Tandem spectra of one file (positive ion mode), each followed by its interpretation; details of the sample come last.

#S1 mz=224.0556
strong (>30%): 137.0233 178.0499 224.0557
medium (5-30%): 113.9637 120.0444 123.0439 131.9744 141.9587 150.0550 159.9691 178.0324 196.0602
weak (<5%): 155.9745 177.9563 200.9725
Ion formula probably C10H10NO5+. (p = 0.64).
Assigned peaks: m/z 224.0557 C10H10NO5+ (precursor); m/z 196.0602 C9H10NO4+ (loss of CO); m/z 178.0499 C9H8NO3+ (loss of CH2O2); m/z 150.0550 C8H8NO2+ (loss of C2H2O3); m/z 137.0233 C7H5O3+ (loss of C3H5NO2); m/z 123.0439 C7H7O2+; m/z 120.0444 C7H6NO+
Structure candidates, most likely first: N-(2,3-Dihydroxybenzoyl)-serine, O=C(NC(CO)C(=O)O)c1cccc(O)c1O as [M+H-H2O]+: 0.08; O=C(O)C1COC(c2cccc(O)c2O)=N1 as [M+H]+ (in silico): 0.05; not listed: 0.87

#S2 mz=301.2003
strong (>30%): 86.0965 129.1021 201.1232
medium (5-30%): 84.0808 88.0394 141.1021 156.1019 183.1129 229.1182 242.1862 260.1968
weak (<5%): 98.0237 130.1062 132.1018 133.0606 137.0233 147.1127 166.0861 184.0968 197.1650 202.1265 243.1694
Fragments with one fitting formula: 141.1021 C7H13N2O+, 129.1021 C6H13N2O+, 88.0394 C3H6NO2+, 86.0965 C5H12N+, 84.0808 C5H10N+.

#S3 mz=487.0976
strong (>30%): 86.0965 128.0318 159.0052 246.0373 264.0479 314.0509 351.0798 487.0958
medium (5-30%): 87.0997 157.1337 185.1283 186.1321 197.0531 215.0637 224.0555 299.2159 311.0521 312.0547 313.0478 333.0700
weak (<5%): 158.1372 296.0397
[M+Na]+ of C20H20N2O11, probably 2,3-dihydroxy-N-benzoylserine dimer, O=C(NC(COC(=O)C(CO)NC(=O)c1cccc(O)c1O)C(=O)O)c1cccc(O)c1O. (p = 0.71).
Assigned peaks: m/z 487.0958 C20H20N2NaO11+ (precursor); m/z 351.0798 C13H16N2NaO8+; m/z 333.0700 C13H14N2NaO7+; m/z 314.0509 C12H12NO9+; m/z 264.0479 C10H11NNaO6+; m/z 246.0373 C10H9NNaO5+; m/z 224.0555 C10H10NO5+; m/z 215.0637 C6H12N2NaO5+; m/z 197.0531 C6H10N2NaO4+; m/z 159.0052 C7H4NaO3+; m/z 128.0318 C3H7NNaO3+; m/z 86.0965 C5H12N+
Structure candidates for C20H20N2O11 [M+Na]+, most likely first: 2,3-dihydroxy-N-benzoylserine dimer, O=C(NC(COC(=O)C(CO)NC(=O)c1cccc(O)c1O)C(=O)O)c1cccc(O)c1O: 0.71; not listed: 0.29
